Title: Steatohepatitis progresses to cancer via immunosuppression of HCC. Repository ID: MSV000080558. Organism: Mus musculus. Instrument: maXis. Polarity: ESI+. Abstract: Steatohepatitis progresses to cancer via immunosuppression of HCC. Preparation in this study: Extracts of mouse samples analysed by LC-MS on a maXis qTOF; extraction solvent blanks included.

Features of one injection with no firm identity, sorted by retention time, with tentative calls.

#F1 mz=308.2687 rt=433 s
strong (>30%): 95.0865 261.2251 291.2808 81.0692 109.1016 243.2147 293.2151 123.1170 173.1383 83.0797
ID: By mass alone: 95.0865 C7H11+.

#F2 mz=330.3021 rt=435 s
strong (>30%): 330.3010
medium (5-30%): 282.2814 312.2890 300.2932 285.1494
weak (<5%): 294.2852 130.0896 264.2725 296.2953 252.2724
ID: Ion formula probably C19H40NO3+.

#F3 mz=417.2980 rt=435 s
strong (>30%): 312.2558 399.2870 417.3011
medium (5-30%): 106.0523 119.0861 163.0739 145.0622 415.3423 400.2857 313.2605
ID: C21H41N2O6+; most likely C21H40N2O6 as [M+H]+. No structure assigned. A better scan would help confirm this. Confidence 0.89.
Annotated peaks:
119.0861 C9H11+
145.0622 C5H9N2O3+
312.2558 C18H34NO3+ (C3H7NO3 lost)
399.2870 C21H39N2O5+ (H2O lost)
417.3011 C21H41N2O6+ precursor
Chance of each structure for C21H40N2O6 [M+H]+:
CCCCCCCCCCCCCC(O)CC(=O)NCC(=O)NC(CO)C(=O)O (in silico) (11%)
CC(C)CCCCCCCCCCC(O)CC(=O)NCC(=O)NC(CO)C(=O)O (in silico) (4%)
something else (85%)

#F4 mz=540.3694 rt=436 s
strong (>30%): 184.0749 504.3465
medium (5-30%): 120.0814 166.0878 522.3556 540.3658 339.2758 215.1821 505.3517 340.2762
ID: Mass differences fit 2 H2O to 504.3465. By mass alone: 120.0814 C8H10N+. Tentative formulas, best first: C31H51NNaO5+ (score 0.12, explains 89%).

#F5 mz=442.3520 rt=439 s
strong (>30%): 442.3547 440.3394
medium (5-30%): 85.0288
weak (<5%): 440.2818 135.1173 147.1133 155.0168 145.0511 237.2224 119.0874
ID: Ion formula probably C25H48NO5+. A better scan would help confirm this.

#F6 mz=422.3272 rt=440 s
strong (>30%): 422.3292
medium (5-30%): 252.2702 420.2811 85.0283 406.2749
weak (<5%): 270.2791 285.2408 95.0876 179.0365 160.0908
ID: Ion formula C25H44NO4+; adduct and structure open. A better scan would help confirm this.

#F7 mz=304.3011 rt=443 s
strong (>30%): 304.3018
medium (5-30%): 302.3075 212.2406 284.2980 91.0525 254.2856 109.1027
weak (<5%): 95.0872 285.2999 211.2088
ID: Ion formula C21H38N+; adduct and structure open. A better scan would help confirm this.

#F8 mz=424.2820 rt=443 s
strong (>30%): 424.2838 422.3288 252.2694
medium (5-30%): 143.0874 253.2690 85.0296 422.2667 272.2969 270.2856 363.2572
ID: Ion formula probably C20H43NO6P+. A better scan would help confirm this.

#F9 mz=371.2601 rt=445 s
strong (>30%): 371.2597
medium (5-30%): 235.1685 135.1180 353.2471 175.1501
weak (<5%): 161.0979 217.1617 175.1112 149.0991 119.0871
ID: Likely 3-oxochola-4,6-dien-24-oate, CC(CCC(=O)O)C1CCC2C3C=CC4=CC(=O)CCC4(C)C3CCC12C (C24H34O3, [M+H]+). Class: Steroids and steroid derivatives. Confidence 0.78.
Annotated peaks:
119.0871 C9H11+
135.1180 C10H15+
161.0979 C11H13O+
175.1112 C12H15O+ (C12H20O2 lost)
175.1501 C13H19+ (C11H16O3 lost)
217.1617 C15H21O+ (C9H14O2 lost)
235.1685 C15H23O2+ (C9H12O lost)
353.2471 C24H33O2+ (H2O lost)
371.2597 C24H35O3+ precursor
Chance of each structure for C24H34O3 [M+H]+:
3-oxochola-4,6-dien-24-oate, CC(CCC(=O)O)C1CCC2C3C=CC4=CC(=O)CCC4(C)C3CCC12C (78%)
C=CCC1CC2=CC(=O)CCC2(C)C2CCC3(C)C(CC(=O)O)CCC3C12 (3%)
something else (19%)

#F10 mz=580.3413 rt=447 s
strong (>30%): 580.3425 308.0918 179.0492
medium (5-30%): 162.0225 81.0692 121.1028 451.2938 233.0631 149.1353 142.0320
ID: [M+H]+ of C30H49N3O6S; a weak lead is CC(C)=CCCC(C)=CCCC(C)=CCCC(C)=CCSCC(NC(=O)CCC(N)C(=O)O)C(=O)NCC(=O)O or something close to it. Class: Carboxylic acids and derivatives. Confidence 0.62.
Annotated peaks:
81.0692 C6H9+
121.1028 C9H13+
142.0320 C6H8NOS+
162.0225 C5H8NO3S+
580.3425 C30H50N3O6S+ precursor
Chance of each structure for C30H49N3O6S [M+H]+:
CC(C)=CCCC(C)=CCCC(C)=CCCC(C)=CCSCC(NC(=O)CCC(N)C(=O)O)C(=O)NCC(=O)O (62%)
CC(C)=CCCC(C)=CCCC(C)=CCCC(C)=CCNC(CCC(=O)NC(CS)C(=O)NCC(=O)O)C(=O)O (9%)
something else (29%)

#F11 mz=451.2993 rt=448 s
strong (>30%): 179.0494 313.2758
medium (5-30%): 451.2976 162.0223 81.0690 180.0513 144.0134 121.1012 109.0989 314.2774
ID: Ion formula probably C25H43N2O3S+. A better scan would help confirm this. Confidence 0.81.
Annotated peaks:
81.0690 C6H9+
121.1012 C9H13+
144.0134 C5H6NO2S+
162.0223 C5H8NO3S+
313.2758 C19H37O3+ (C6H6N2S lost)
451.2976 C25H43N2O3S+ precursor
Chance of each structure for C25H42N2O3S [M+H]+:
S-[(2E,6E,10E)-geranylgeranyl]-cysteinylglycine, CC(C)=CCCC(C)=CCCC(C)=CCCC(C)=CCSCC(N)C(=O)NCC(=O)O (27%)
something else (73%)

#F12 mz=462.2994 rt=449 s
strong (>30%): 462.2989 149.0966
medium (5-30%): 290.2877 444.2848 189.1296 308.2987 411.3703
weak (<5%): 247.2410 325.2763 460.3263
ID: Ion formula probably C23H45NO6P+. A better scan would help confirm this. Confidence 0.79.
Annotated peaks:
149.0966 C10H13O+
189.1296 C13H17O+
290.2877 C20H36N+ (C3H9O6P lost)
308.2987 C20H38NO+ (C3H7O5P lost)
325.2763 C20H37O3+ (C3H8NO3P lost)
462.2989 C23H45NO6P+ precursor

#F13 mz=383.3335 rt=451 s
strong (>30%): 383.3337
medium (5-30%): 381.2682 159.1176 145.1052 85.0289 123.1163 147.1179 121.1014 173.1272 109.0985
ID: Ion formula probably C27H43O+. A better scan would help confirm this.

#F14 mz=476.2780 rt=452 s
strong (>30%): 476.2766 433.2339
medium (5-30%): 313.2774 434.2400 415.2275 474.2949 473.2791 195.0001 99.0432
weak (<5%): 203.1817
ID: A weak lead: LPE 16:0, C21H44NO7P, [M+Na]+. Confidence 0.52.
Annotated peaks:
203.1817 C15H23+
313.2774 C19H37O3+ (C2H7NNaO4P lost)
415.2275 C19H37NaO6P+ (C2H7NO lost)
433.2339 C19H39NaO7P+ (C2H5N lost)
476.2766 C21H44NNaO7P+ precursor

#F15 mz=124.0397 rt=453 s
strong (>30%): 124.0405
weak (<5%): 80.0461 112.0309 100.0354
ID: Ion formula probably C6H6NO2+.
